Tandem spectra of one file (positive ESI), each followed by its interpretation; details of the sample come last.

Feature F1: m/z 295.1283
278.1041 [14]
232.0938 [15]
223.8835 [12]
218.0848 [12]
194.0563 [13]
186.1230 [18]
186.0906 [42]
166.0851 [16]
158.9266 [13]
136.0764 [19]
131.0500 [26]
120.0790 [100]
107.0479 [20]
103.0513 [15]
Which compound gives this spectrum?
The ion is C14H19N2O5+. This scan alone may not settle the call. It comes off at 1.5 min.

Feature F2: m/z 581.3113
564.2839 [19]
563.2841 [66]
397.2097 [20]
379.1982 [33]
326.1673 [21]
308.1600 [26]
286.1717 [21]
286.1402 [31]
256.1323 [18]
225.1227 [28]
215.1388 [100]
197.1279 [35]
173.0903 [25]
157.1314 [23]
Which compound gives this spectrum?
Neutral losses: NH3 to 564.2839. It comes off at 3.7 min.

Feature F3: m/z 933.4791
933.4767 [100] C46H65N10O11+ (precursor)
931.4988 [5]
854.4579 [5]
841.8804 [6]
678.0621 [6]
662.3990 [6]
657.4143 [5]
484.2186 [10]
466.7699 [5]
302.1378 [6]
258.1425 [6]
245.0963 [8]
225.1032 [7]
112.0855 [6] C5H10N3+
What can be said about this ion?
Best ion formula, uncertain: C46H65N10O11+. This ion alone may not settle the call. It comes off at 4.3 min.

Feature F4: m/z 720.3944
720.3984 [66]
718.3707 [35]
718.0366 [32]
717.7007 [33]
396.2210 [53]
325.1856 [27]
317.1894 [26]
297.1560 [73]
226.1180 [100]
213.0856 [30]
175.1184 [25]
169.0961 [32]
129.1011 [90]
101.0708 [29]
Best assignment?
By mass alone: 101.0708 C4H9N2O+. It comes off at 3.8 min.

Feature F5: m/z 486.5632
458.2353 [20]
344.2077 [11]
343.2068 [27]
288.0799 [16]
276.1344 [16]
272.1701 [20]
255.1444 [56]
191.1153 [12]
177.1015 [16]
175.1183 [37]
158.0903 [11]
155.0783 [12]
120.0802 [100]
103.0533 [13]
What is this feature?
By mass alone: 120.0802 C8H10N+. Commonly read as 120.0802 (phenylalanine immonium), though other structures fit. It comes off at 2.5 min.

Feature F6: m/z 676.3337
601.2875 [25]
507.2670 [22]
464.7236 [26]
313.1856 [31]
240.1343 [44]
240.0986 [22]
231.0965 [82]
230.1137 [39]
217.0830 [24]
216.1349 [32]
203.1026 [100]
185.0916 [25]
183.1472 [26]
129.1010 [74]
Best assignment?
No annotation. It comes off at 3.1 min.

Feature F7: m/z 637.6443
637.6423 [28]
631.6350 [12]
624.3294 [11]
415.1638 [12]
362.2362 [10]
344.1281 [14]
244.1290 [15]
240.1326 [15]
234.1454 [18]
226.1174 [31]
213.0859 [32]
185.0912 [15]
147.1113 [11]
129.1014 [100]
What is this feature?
By mass alone: 147.1113 C6H15N2O2+. It comes off at 3.7 min.

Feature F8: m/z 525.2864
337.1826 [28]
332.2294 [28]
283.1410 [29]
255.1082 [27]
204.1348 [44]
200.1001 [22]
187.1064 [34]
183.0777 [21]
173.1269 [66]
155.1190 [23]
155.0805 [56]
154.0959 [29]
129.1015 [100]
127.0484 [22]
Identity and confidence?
Unassigned. It comes off at 3.9 min.

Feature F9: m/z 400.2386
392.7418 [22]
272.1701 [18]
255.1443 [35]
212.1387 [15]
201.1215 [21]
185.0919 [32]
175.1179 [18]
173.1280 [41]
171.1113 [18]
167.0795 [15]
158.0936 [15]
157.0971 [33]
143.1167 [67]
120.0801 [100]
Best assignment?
By mass alone: 120.0801 C8H10N+. Commonly read as 120.0801 (phenylalanine immonium), though other structures fit. It comes off at 4.0 min.

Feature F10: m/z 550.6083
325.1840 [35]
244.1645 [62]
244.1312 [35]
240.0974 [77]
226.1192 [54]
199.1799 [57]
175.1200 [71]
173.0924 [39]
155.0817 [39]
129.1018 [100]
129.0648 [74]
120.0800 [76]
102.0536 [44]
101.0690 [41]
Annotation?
By mass alone: 120.0800 C8H10N+, 102.0536 C4H8NO2+. Commonly read as 120.0800 (phenylalanine immonium), though other structures fit. It comes off at 3.7 min.

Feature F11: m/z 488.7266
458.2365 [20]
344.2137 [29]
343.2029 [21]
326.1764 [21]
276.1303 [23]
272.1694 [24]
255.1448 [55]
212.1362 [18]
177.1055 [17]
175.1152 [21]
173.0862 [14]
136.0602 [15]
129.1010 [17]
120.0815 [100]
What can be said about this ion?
By mass alone: 120.0815 C8H10N+. Commonly read as 120.0815 (phenylalanine immonium), though other structures fit. It comes off at 2.5 min.

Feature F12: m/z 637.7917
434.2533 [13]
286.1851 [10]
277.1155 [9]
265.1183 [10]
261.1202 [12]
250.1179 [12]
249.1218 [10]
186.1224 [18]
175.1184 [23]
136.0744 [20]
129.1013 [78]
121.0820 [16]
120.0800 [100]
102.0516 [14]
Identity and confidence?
By mass alone: 120.0800 C8H10N+. Commonly read as 120.0800 (phenylalanine immonium), though other structures fit. It comes off at 4.4 min.

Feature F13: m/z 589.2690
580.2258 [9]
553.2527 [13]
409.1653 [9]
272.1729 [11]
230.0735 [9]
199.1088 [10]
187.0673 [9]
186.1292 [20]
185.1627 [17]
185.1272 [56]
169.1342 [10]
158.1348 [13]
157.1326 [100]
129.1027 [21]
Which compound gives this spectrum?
Not annotated. It comes off at 3.4 min.

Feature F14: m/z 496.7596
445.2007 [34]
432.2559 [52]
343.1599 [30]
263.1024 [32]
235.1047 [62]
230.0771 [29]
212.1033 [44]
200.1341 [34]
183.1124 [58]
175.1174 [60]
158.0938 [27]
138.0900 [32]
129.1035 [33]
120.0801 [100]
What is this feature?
By mass alone: 120.0801 C8H10N+. Commonly read as 120.0801 (phenylalanine immonium), though other structures fit. It comes off at 3.5 min.

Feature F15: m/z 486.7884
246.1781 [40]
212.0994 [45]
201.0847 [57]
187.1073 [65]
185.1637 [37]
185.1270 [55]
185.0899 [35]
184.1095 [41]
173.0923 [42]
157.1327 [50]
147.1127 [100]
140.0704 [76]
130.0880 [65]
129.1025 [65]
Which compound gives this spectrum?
No annotation. It comes off at 4.0 min.

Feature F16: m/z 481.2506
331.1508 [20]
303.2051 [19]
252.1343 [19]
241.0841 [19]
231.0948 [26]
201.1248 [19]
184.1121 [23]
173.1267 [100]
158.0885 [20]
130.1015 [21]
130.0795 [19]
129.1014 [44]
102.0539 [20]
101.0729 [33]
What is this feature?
By mass alone: 102.0539 C4H8NO2+. It comes off at 2.8 min.

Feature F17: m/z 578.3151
461.2253 [25] C24H33N2O7+ (loss of C4H11N3O)
284.1641 [22] C18H22NO2+
269.1288 [24] C16H17N2O2+
261.1583 [68] C15H21N2O2+
243.1296 [40] C6H19N4O6+
233.1641 [100] C14H21N2O+
226.1489 [24] C6H20N5O4+
175.0697 [25] C6H11N2O4+
173.0902 [24]
136.0757 [41] C8H10NO+
130.0867 [43] C6H12NO2+
129.1012 [51]
120.0790 [59]
110.0675 [41]
Which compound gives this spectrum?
Likely formula C28H43N5O8 ([M+H]+, ion C28H44N5O8+). This scan alone may not settle the call. It comes off at 4.1 min.

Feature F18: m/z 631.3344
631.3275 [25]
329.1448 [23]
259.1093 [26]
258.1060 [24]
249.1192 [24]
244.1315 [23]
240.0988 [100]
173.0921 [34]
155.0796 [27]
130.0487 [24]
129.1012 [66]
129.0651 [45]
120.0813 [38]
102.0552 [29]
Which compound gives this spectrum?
By mass alone: 120.0813 C8H10N+, 102.0552 C4H8NO2+. Commonly read as 120.0813 (phenylalanine immonium), though other structures fit. It comes off at 4.2 min.

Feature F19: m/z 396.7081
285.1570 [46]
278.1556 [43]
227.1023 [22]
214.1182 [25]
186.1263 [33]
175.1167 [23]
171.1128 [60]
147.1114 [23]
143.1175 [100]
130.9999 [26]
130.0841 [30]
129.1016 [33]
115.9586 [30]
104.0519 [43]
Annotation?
By mass alone: 147.1114 C6H15N2O2+. It comes off at 3.6 min.

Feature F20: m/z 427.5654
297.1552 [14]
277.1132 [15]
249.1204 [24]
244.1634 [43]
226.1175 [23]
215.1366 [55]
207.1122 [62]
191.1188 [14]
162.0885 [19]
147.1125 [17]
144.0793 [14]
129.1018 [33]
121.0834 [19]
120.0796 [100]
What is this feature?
Not annotated. It comes off at 4.3 min.

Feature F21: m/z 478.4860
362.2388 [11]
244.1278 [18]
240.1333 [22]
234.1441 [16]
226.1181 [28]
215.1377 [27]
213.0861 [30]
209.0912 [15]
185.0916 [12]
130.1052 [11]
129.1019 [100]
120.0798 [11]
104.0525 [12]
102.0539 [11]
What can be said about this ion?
By mass alone: 120.0798 C8H10N+, 102.0539 C4H8NO2+. It comes off at 3.7 min.

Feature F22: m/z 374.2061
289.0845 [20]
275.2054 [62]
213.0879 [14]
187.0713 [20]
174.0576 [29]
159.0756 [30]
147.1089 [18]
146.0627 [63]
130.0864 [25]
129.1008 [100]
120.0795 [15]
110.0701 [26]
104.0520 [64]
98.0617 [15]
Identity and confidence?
By mass alone: 130.0864 C6H12NO2+. It comes off at 2.9 min.

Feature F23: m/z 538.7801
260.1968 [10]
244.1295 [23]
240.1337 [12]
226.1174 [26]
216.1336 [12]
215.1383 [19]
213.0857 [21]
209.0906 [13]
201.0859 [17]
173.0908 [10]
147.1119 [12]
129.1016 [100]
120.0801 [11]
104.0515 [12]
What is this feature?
By mass alone: 147.1119 C6H15N2O2+, 120.0801 C8H10N+. It comes off at 3.8 min.

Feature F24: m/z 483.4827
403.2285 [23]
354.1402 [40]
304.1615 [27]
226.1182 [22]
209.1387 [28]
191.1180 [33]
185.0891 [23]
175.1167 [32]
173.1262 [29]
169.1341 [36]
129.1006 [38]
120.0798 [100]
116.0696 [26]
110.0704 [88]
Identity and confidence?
By mass alone: 169.1341 C9H17N2O+, 120.0798 C8H10N+, 116.0696 C5H10NO2+. Commonly read as 120.0798 (phenylalanine immonium), though other structures fit. It comes off at 3.3 min.

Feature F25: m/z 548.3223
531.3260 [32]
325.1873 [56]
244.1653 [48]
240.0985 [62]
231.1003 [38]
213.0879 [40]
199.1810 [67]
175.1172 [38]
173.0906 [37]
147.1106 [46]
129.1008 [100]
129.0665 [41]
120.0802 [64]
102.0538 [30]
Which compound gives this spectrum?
By mass alone: 120.0802 C8H10N+, 102.0538 C4H8NO2+. Commonly read as 120.0802 (phenylalanine immonium), though other structures fit. It comes off at 3.7 min.

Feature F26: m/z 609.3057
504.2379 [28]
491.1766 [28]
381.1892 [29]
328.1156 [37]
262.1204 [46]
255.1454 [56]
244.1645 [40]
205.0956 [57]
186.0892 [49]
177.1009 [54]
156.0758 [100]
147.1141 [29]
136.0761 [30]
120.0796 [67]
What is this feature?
By mass alone: 136.0761 C8H10NO+. Commonly read as 136.0761 (tyrosine immonium), though other structures fit. It comes off at 4.4 min.

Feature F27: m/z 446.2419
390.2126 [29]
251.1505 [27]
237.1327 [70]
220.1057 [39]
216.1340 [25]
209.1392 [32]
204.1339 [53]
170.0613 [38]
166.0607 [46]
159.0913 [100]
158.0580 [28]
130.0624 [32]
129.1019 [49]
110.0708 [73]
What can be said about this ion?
No annotation. It comes off at 4.5 min.

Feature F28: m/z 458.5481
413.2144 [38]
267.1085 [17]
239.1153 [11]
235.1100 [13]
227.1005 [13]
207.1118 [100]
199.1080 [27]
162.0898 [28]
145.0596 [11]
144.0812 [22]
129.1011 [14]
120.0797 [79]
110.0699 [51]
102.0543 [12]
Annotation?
By mass alone: 145.0596 C5H9N2O3+, 144.0812 C10H10N+, 102.0543 C4H8NO2+. It comes off at 3.1 min.

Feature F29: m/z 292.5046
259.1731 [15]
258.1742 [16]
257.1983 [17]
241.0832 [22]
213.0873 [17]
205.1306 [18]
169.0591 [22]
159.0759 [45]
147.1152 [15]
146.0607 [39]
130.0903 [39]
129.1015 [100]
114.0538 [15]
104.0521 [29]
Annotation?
Unknown. It comes off at 2.3 min.

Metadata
Organism or sample type: Mus musculus
Mass spectrometer: maXis
Preparation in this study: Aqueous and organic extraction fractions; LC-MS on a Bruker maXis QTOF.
Run details: extract: aqueous
Data set: Mouse dataset
Repository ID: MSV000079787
